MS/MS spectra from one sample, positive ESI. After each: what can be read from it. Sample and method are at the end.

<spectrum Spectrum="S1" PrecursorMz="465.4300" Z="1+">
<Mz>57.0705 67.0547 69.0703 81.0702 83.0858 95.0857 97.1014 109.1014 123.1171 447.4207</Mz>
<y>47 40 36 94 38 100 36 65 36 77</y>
<annotation>"C4H9+" "C5H7+" "C5H9+" "C6H9+" "C6H11+" "C7H11+" "C7H13+" "C8H13+" "C9H15+" "C30H55O2+ (loss of H2O)"</annotation>
</spectrum>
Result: Ion formula C30H57O3+; adduct and structure open. A better scan would help confirm this. Retention time: 6.1 min.

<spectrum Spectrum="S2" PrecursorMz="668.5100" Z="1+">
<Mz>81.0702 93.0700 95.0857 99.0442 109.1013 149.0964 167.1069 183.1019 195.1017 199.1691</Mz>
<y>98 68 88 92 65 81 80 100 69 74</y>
<annotation>"C6H9+" "C7H9+" "C7H11+" "C5H7O2+" "C8H13+" "" "C10H15O2+" "C10H15O3+" "C11H15O3+" "C12H23O2+"</annotation>
</spectrum>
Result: C38H70NO8+; most likely C38H66O8 as [M+NH4]+. No structure assigned. Retention time: 6.1 min.

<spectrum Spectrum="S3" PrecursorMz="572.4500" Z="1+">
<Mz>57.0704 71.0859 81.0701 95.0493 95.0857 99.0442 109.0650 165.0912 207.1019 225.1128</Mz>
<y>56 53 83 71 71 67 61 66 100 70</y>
<annotation>"C4H9+" "C5H11+" "C6H9+" "C6H7O+" "C7H11+" "C5H7O2+" "C7H9O+" "C10H13O2+" "C12H15O3+" "C12H17O4+"</annotation>
</spectrum>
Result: Tentative composition C32H62NO7+. Retention time: 6.1 min.

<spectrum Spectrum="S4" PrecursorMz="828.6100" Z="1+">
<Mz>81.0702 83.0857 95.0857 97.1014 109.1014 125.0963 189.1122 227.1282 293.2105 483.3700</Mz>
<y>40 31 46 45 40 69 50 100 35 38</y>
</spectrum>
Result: Fragments with one fitting formula: 109.1014 C8H13+, 97.1014 C7H13+, 95.0857 C7H11+, 83.0857 C6H11+, 81.0702 C6H9+. Retention time: 6.1 min.

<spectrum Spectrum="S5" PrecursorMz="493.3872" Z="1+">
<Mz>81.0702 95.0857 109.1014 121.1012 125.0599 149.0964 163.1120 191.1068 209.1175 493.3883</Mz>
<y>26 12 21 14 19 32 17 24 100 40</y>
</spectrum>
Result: Candidate ion formulas, none certain: C30H53O5+ (97% of fragment height). Top candidate: [M+H]+ of C30H52O5. Under C30H53O5+: main product ions: 209.1175 C12H17O3+, 191.1068 C12H15O2+, 163.1120 C11H15O+, 125.0599 C7H9O2+, 109.1014 C8H13+, 95.0857 C7H11+, 81.0702 C6H9+. Retention time: 6.1 min.

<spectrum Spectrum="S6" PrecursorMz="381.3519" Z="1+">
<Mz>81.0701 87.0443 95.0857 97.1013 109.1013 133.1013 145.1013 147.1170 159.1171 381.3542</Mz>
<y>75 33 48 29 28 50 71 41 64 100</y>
<annotation>"C6H9+" "" "C7H11+" "C7H13+" "C8H13+" "" "C11H13+" "C11H15+" "C12H15+" "C28H45+ (precursor)"</annotation>
</spectrum>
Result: C28H45+; most likely C28H48O2 as [M+H-2H2O]+. No structure assigned. Likely class: Steroids and steroid derivatives. Retention time: 6.1 min.

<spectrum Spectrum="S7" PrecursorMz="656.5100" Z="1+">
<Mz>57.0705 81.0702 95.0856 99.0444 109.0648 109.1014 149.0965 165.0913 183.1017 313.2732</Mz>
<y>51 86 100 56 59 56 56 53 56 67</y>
<annotation>"C4H9+" "C6H9+" "C7H11+" "C5H7O2+" "C7H9O+" "C8H13+" "" "C10H13O2+" "C10H15O3+" "C19H37O3+"</annotation>
</spectrum>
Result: C37H70NO8+; most likely C37H66O8 as [M+NH4]+. No structure assigned. Likely class: Fatty Acyls. Retention time: 6.1 min.
Candidates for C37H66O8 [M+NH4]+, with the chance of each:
0.16 Bullatalicin, CCCCCCCCCCC(O)C1CCC(C(O)CCC(O)C2CCC(CCCCCCCC(O)CC3=CC(C)OC3=O)O2)O1
0.05 Squamostatin-A, CCCCCCC(O)CCCC(O)C1CCC(C(O)CCC(O)C2CCC(CCCCCCCCCC3=CC(C)OC3=O)O2)O1
0.04 10-Hydroxyasimicin, CCCCCCCCCCC(O)C1CCC(C2CCC(C(O)CCCCC(O)CCCCCC(O)CC3=CC(C)OC3=O)O2)O1
0.04 CCCCCCCCC(O)CCC(O)CCC(O)C1CCC(C2CCC(CCCCCCCC(O)CC3=CC(C)OC3=O)O2)O1
0.03 Purpurediolin, CCCCCC(O)C(O)CCCC(O)C1CCC(C2CCC(C(O)CCCCCCCCCCCCC3=CC(C)OC3=O)O2)O1
0.68 not listed

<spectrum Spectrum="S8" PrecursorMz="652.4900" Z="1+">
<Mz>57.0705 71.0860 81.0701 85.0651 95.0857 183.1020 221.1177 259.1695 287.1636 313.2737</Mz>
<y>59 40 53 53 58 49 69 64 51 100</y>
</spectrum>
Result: Fragments with one fitting formula: 95.0857 C7H11+, 81.0701 C6H9+, 71.0860 C5H11+, 57.0705 C4H9+. Candidate ion formulas, none certain: C34H71NO8P+ (100% of fragment height). Retention time: 6.1 min.

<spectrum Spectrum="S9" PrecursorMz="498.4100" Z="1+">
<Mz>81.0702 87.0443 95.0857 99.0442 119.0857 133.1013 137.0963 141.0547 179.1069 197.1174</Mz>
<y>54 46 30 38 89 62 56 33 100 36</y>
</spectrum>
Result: Fragments with one fitting formula: 119.0857 C9H11+, 95.0857 C7H11+, 87.0443 C4H7O2+, 81.0702 C6H9+. Retention time: 6.1 min.

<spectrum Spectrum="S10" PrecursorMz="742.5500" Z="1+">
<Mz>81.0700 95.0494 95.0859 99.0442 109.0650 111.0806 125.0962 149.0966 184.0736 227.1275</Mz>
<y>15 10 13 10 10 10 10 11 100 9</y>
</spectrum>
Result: Fragments with one fitting formula: 95.0859 C7H11+, 81.0700 C6H9+. Retention time: 6.2 min.

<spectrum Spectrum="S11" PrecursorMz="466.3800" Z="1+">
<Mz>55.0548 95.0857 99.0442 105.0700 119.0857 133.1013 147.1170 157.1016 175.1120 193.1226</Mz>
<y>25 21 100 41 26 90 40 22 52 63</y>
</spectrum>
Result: Fragments with one fitting formula: 157.1016 C12H13+, 147.1170 C11H15+, 119.0857 C9H11+, 105.0700 C8H9+, 95.0857 C7H11+, 55.0548 C4H7+. Candidate ion formulas, none certain: C28H53NO2P+ (100% of fragment height). Retention time: 6.2 min.

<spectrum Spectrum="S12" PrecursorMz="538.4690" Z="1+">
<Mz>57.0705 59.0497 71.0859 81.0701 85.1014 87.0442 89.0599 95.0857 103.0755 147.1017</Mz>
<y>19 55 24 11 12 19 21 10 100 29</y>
<annotation>"C4H9+" "C3H7O+" "C5H11+" "C6H9+" "C6H13+" "C4H7O2+" "" "C7H11+" "C5H11O2+" "C7H15O3+"</annotation>
</spectrum>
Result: C29H64NO7+; most likely C29H60O7 as [M+NH4]+. No structure assigned. A better scan would help confirm this. Retention time: 6.2 min.
Candidates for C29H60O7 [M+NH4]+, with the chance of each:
0.26 CCCCCCCCCCCCCCCOCC(C)OCC(C)OCCOCCOCCOCCO
0.06 CCCCCCCCCCCCCCOCC(C)OCC(C)OCC(C)OCCOCCOCCO
0.04 CCCCCCCCCCCCCOCC(C)OCC(C)OCC(C)OCC(C)OCCOCCO
0.64 not listed

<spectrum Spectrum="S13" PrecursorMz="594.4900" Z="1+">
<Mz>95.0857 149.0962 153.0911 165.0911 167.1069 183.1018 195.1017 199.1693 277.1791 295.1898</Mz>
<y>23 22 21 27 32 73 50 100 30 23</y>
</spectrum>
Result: Fragments with one fitting formula: 95.0857 C7H11+. Candidate ion formulas, none certain: C32H68NO8+ (100% of fragment height). Retention time: 6.2 min.

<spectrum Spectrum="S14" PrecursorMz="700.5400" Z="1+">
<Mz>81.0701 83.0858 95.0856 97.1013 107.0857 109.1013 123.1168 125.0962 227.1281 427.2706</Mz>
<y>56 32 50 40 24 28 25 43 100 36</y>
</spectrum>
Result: Fragments with one fitting formula: 123.1168 C9H15+, 109.1013 C8H13+, 107.0857 C8H11+, 97.1013 C7H13+, 95.0856 C7H11+, 83.0858 C6H11+, 81.0701 C6H9+. Candidate ion formulas, none certain: C39H74NO9+ (100% of fragment height). Retention time: 6.2 min.

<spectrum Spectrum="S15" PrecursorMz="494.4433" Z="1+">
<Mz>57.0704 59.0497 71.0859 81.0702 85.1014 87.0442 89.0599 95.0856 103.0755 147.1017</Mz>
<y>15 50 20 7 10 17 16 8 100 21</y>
<annotation>"C4H9+" "C3H7O+" "C5H11+" "C6H9+" "C6H13+" "C4H7O2+" "" "C7H11+" "C5H11O2+" "C7H15O3+"</annotation>
</spectrum>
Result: C27H60NO6+; most likely C27H56O6 as [M+NH4]+. No structure assigned. Retention time: 6.2 min.
Candidates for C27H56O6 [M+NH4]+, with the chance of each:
0.35 CCCCCCCCCCCCCCCCOCCOCCOCCOCCOCCOC
0.03 CCCCCCCCCCCCCCCCOCC(COCCOCCOCCOC)OC (in silico)
0.62 not listed

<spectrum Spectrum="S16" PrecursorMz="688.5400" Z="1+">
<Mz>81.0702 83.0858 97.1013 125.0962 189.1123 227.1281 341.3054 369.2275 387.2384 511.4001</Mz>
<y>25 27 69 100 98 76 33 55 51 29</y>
<annotation>"C6H9+" "C6H11+" "C7H13+" "" "C9H17O4+" "C12H19O4+" "C21H41O3+" "C20H33O6+" "C20H35O7+" "C30H55O6+"</annotation>
</spectrum>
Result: Tentative composition C38H74NO9+. Retention time: 6.2 min.

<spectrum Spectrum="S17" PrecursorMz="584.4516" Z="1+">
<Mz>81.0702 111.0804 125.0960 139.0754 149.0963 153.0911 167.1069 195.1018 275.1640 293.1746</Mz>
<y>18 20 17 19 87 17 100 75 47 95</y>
<annotation>"C6H9+" "C7H11O+" "" "C8H11O2+" "" "C9H13O2+" "C10H15O2+" "C11H15O3+" "C17H23O3+" "C17H25O4+"</annotation>
</spectrum>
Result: Tentative composition C33H62NO7+. Retention time: 6.2 min.

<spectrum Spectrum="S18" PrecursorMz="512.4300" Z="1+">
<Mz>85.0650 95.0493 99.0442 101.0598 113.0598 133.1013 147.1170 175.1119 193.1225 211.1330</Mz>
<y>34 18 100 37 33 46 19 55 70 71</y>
<annotation>"C5H9O+" "C6H7O+" "C5H7O2+" "C5H9O2+" "C6H9O2+" "" "C11H15+" "C12H15O+" "C12H17O2+" "C12H19O3+"</annotation>
</spectrum>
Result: C30H58NO5+; most likely C30H54O5 as [M+NH4]+. No structure assigned. Retention time: 6.2 min.

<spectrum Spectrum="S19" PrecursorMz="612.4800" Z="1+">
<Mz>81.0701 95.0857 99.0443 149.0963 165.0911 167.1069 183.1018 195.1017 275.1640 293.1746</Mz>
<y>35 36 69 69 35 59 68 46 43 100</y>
<annotation>"C6H9+" "C7H11+" "C5H7O2+" "" "C10H13O2+" "C10H15O2+" "C10H15O3+" "C11H15O3+" "C17H23O3+" "C17H25O4+"</annotation>
</spectrum>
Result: Tentative composition C35H66NO7+. Retention time: 6.2 min.

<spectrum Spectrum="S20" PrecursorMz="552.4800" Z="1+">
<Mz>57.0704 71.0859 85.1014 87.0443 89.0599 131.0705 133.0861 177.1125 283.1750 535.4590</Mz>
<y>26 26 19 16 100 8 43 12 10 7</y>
<annotation>"C4H9+" "C5H11+" "C6H13+" "C4H7O2+" "" "C6H11O3+" "" "" "C12H27O7+" "C30H63O7+ (loss of NH3)"</annotation>
</spectrum>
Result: [M+NH4]+ of C30H62O7; a weak lead is CCCCCCCCCCCCCCCCCCOCCOCCOCCOCCOCCOCCO or something close to it. Likely class: Organooxygen compounds. Retention time: 6.2 min.
Candidates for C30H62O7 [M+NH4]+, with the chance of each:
0.66 CCCCCCCCCCCCCCCCCCOCCOCCOCCOCCOCCOCCO
0.34 not listed

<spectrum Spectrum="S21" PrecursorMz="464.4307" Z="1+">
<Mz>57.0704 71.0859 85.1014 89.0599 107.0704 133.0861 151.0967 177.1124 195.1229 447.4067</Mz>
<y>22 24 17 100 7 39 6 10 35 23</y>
<annotation>"C4H9+" "C5H11+" "C6H13+" "" "C4H11O3+" "" "C6H15O4+" "" "C8H19O5+" "C26H55O5+ (loss of NH3)"</annotation>
</spectrum>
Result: [M+NH4]+ of C26H54O5; a weak lead is 2-[2-[2-(2-octadecoxyethoxy)ethoxy]ethoxy]ethanol, CCCCCCCCCCCCCCCCCCOCCOCCOCCOCCO or something close to it. Likely class: Organooxygen compounds. Retention time: 6.3 min.
Candidates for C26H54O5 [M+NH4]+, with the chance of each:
0.67 2-[2-[2-(2-octadecoxyethoxy)ethoxy]ethoxy]ethanol, CCCCCCCCCCCCCCCCCCOCCOCCOCCOCCO
0.33 not listed

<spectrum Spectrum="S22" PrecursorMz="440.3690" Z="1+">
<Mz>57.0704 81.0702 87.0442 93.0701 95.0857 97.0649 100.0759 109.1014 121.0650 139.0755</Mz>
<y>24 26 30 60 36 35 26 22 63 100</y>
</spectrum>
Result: Fragments with one fitting formula: 109.1014 C8H13+, 95.0857 C7H11+, 93.0701 C7H9+, 87.0442 C4H7O2+, 81.0702 C6H9+, 57.0704 C4H9+. Retention time: 6.3 min.

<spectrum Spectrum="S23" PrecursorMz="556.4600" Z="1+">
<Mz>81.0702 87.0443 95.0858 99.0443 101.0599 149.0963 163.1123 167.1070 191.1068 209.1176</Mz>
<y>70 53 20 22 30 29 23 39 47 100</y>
<annotation>"C6H9+" "C4H7O2+" "C7H11+" "C5H7O2+" "C5H9O2+" "" "C11H15O+" "C10H15O2+" "C12H15O2+" "C12H17O3+"</annotation>
</spectrum>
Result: C32H62NO6+; most likely C32H58O6 as [M+NH4]+. No structure assigned. Retention time: 6.3 min.

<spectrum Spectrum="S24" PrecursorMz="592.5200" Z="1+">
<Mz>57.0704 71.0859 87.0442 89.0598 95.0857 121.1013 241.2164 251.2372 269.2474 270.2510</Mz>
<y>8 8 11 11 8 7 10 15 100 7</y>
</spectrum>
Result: Fragments with one fitting formula: 95.0857 C7H11+, 89.0598 C4H9O2+, 87.0442 C4H7O2+, 71.0859 C5H11+, 57.0704 C4H9+. Retention time: 6.3 min.

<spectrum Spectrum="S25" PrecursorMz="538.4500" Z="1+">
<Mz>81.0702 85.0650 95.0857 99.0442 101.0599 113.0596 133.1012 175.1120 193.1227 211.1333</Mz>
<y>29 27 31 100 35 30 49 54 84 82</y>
<annotation>"C6H9+" "C5H9O+" "C7H11+" "C5H7O2+" "C5H9O2+" "C6H9O2+" "" "C12H15O+" "C12H17O2+" "C12H19O3+"</annotation>
</spectrum>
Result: Tentative composition C32H60NO5+. A better scan would help confirm this. Retention time: 6.3 min.

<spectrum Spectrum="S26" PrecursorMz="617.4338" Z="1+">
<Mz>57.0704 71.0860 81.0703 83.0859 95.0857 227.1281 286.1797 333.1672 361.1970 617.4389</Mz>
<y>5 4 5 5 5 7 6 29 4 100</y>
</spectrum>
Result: Fragments with one fitting formula: 95.0857 C7H11+, 83.0859 C6H11+, 81.0703 C6H9+, 71.0860 C5H11+, 57.0704 C4H9+. Retention time: 6.3 min.

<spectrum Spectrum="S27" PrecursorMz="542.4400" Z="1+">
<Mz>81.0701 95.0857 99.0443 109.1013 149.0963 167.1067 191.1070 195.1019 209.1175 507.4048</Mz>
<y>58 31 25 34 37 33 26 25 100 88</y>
<annotation>"C6H9+" "C7H11+" "C5H7O2+" "C8H13+" "" "C10H15O2+" "C12H15O2+" "C11H15O3+" "C12H17O3+" "C31H55O5+ (loss of H2O + NH3)"</annotation>
</spectrum>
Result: C31H60NO6+; most likely C31H56O6 as [M+NH4]+. No structure assigned. A better scan would help confirm this. Retention time: 6.3 min.

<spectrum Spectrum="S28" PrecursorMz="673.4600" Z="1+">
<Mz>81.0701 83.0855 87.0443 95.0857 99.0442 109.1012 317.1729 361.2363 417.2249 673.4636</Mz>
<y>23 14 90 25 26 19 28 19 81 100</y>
<annotation>"C6H9+" "C6H11+" "C4H7O2+" "C7H11+" "C5H7O2+" "C8H13+" "" "" "C22H34NaO6+" "C38H66NaO8+ (precursor)"</annotation>
</spectrum>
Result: Tentative composition C38H66NaO8+. This ion alone may not settle the call. Retention time: 6.3 min.

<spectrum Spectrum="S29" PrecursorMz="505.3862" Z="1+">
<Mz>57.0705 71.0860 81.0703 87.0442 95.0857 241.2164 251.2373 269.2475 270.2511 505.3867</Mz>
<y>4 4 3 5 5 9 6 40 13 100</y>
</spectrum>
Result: Fragments with one fitting formula: 95.0857 C7H11+, 87.0442 C4H7O2+, 81.0703 C6H9+, 71.0860 C5H11+, 57.0705 C4H9+. Retention time: 6.3 min.

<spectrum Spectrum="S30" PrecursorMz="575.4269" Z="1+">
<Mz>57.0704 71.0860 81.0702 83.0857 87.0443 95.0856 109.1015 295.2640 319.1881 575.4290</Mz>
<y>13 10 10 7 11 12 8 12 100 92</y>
<annotation>"C4H9+" "C5H11+" "C6H9+" "C6H11+" "C4H7O2+" "C7H11+" "C8H13+" "C19H35O2+" "C17H28NaO4+" "C33H60NaO6+ (precursor)"</annotation>
</spectrum>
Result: C33H60NaO6+; most likely C33H60O6 as [M+Na]+. No structure assigned. A better scan would help confirm this. Retention time: 6.3 min.

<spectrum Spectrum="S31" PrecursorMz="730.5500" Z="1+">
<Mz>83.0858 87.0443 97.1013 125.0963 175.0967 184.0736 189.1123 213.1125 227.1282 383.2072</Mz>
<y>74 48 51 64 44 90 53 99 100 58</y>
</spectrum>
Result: Fragments with one fitting formula: 97.1013 C7H13+, 87.0443 C4H7O2+, 83.0858 C6H11+. Retention time: 6.3 min.

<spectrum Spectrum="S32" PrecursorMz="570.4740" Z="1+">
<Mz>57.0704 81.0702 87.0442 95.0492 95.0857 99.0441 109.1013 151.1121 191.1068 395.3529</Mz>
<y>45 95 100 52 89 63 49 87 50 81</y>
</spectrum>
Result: Candidate ion formulas, none certain: C33H64NO6+ (100% of fragment height). Under C33H64NO6+: main product ions: 395.3529 C25H47O3+, 191.1068 C12H15O2+, 151.1121 C10H15O+, 109.1013 C8H13+, 99.0441 C5H7O2+, 95.0857 C7H11+, 95.0492 C6H7O+, 87.0442 C4H7O2+, 81.0702 C6H9+, 57.0704 C4H9+. Retention time: 6.3 min.

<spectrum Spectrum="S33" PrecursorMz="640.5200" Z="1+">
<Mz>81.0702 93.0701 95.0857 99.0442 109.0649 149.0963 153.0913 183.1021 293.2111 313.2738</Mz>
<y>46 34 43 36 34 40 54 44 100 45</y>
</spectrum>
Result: Fragments with one fitting formula: 95.0857 C7H11+, 93.0701 C7H9+, 81.0702 C6H9+. Retention time: 6.3 min.

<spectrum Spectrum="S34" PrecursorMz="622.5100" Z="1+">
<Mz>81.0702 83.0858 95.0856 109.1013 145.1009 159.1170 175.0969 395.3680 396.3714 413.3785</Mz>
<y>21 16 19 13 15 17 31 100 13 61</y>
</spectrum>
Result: Fragments with one fitting formula: 159.1170 C12H15+, 145.1009 C11H13+, 109.1013 C8H13+, 95.0856 C7H11+, 83.0858 C6H11+, 81.0702 C6H9+. Retention time: 6.4 min.

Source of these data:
Species: Homo sapiens
Instrument: Q Exactive
Clinical group: healthy
Extract: ethanol-water (9:1)
Method: C18 positive ESI, Q Exactive
Material: oral cavity
Data set: Amerindians UrbanizationGradient
